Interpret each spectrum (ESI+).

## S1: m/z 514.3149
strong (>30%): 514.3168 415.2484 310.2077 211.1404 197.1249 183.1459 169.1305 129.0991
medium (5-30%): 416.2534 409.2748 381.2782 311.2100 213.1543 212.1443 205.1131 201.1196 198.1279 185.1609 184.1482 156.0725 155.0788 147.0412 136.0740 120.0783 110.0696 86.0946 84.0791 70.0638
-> Low-mass fragments fit 86.0946 C5H12N+, 84.0791 C5H10N+, 70.0638 C4H8N+. Possible markers: 86.0946 (leucine or isoleucine immonium), 70.0638 (proline immonium). Elutes at 2.9 min.

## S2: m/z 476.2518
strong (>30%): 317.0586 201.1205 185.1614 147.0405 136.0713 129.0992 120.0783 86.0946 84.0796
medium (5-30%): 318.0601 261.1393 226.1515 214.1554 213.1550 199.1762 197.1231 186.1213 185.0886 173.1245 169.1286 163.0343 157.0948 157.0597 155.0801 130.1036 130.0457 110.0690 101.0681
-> Low-mass fragments fit 86.0946 C5H12N+, 84.0796 C5H10N+. Possible markers: 86.0946 (leucine or isoleucine immonium), 84.0796 (lysine or pipecolate immonium). Elutes at 3.0 min.

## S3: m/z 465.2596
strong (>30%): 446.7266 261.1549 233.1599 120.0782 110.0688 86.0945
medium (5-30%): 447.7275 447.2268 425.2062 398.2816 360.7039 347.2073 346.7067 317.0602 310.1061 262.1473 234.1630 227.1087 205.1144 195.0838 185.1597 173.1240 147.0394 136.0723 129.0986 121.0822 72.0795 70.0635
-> Low-mass fragments fit 72.0795 C4H10N+, 70.0635 C4H8N+. Elutes at 3.1 min.

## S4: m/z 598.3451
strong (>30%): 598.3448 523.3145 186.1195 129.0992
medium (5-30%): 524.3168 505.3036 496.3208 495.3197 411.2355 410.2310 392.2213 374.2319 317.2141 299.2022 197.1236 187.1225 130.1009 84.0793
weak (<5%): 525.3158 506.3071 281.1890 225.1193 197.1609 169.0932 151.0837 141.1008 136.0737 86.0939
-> Mass differences fit C2H5NO2 to 523.3145. Low-mass fragments fit 84.0793 C5H10N+. Elutes at 3.1 min.

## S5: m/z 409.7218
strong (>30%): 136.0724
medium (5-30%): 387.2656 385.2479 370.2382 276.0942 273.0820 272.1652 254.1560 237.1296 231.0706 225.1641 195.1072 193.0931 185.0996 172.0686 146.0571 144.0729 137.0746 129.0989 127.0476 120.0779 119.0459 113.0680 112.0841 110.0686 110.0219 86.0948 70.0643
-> Low-mass fragments fit 86.0948 C5H12N+, 70.0643 C4H8N+. Elutes at 3.1 min.

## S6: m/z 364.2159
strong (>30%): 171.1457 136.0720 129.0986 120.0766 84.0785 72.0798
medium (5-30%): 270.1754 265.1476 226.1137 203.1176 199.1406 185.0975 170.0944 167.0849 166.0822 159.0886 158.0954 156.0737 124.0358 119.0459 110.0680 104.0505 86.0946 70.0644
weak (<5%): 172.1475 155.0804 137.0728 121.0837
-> Low-mass fragments fit 158.0954 C11H12N+, 86.0946 C5H12N+, 72.0798 C4H10N+, 70.0644 C4H8N+. Possible markers: 86.0946 (leucine or isoleucine immonium). Elutes at 3.1 min.

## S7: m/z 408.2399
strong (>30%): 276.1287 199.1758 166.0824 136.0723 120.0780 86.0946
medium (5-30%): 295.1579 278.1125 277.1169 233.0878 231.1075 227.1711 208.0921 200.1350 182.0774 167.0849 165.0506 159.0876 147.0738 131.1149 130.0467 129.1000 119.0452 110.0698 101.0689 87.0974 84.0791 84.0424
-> Low-mass fragments fit 86.0946 C5H12N+, 84.0791 C5H10N+. Possible markers: 86.0946 (leucine or isoleucine immonium). Elutes at 3.1 min.

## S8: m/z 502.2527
strong (>30%): 147.0725 136.0729 129.0991 120.0789 86.0940 84.0790 [C5H10N+]
medium (5-30%): 425.2039 [C19H29N4O7+ (loss of C2H7NO2)] 421.2452 317.0586 [C11H13N2O9+] 310.1090 [C11H20NO9+] 262.1432 [C15H20NO3+] 242.1819 231.0387 [C11H7N2O4+] 217.1344 203.0625 201.1179 197.1223 [C5H17N4O4+] 185.0499 175.1139 175.0657 173.1236 169.1306 159.0831 157.0576 130.0477 110.0684 102.0524 70.0637 [C4H8N+]
-> Best ion formula, uncertain: C21H36N5O9+. The call may need more than this one scan. (p = 0.59). Elutes at 3.2 min.

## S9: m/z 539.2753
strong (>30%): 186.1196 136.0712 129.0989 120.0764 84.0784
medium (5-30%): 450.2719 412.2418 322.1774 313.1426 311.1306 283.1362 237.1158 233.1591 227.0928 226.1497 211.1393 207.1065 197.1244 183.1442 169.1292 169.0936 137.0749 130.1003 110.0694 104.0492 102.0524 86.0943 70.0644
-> Low-mass fragments fit 104.0492 C7H6N+, 70.0644 C4H8N+. Elutes at 3.2 min.

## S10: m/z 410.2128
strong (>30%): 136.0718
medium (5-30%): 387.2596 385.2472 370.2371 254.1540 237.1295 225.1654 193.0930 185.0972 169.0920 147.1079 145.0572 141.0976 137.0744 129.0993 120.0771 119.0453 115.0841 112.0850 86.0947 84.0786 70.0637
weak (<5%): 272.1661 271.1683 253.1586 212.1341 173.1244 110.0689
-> Low-mass fragments fit 86.0947 C5H12N+, 70.0637 C4H8N+. Elutes at 3.3 min.

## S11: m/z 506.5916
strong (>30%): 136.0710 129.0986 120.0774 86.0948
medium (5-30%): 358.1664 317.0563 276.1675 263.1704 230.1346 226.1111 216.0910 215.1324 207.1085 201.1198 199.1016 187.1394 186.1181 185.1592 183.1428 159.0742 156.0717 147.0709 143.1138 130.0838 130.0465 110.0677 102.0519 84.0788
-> Low-mass fragments fit 86.0948 C5H12N+. Possible markers: 86.0948 (leucine or isoleucine immonium). Elutes at 3.3 min.

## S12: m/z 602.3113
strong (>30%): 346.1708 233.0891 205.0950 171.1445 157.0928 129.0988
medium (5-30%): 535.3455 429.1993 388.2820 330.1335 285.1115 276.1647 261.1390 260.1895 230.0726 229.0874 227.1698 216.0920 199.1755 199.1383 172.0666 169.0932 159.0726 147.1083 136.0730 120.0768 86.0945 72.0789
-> Unassigned. Elutes at 3.3 min.

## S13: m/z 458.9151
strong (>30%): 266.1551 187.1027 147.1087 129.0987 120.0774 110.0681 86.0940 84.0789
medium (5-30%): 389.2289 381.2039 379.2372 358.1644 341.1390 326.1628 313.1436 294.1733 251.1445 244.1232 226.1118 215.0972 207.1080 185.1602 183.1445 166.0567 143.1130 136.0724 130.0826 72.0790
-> No annotation. Elutes at 3.3 min.

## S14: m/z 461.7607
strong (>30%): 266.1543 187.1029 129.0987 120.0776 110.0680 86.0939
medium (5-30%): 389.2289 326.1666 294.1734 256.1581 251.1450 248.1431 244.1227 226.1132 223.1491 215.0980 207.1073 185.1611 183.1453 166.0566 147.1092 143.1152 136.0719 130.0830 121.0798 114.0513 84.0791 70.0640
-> Low-mass fragments fit 84.0791 C5H10N+, 70.0640 C4H8N+. Possible markers: 84.0791 (lysine or pipecolate immonium), 70.0640 (proline immonium). Elutes at 3.3 min.

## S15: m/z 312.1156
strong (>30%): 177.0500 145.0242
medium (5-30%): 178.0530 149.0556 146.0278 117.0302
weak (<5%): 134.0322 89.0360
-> Not annotated. Elutes at 3.4 min.

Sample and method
Source: Solanum tuberosum
MS platform: maXis
Preparation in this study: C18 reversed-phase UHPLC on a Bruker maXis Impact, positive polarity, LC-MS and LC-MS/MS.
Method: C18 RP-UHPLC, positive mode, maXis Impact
Title: Food potato 2018
Keywords: Food, potato
Repository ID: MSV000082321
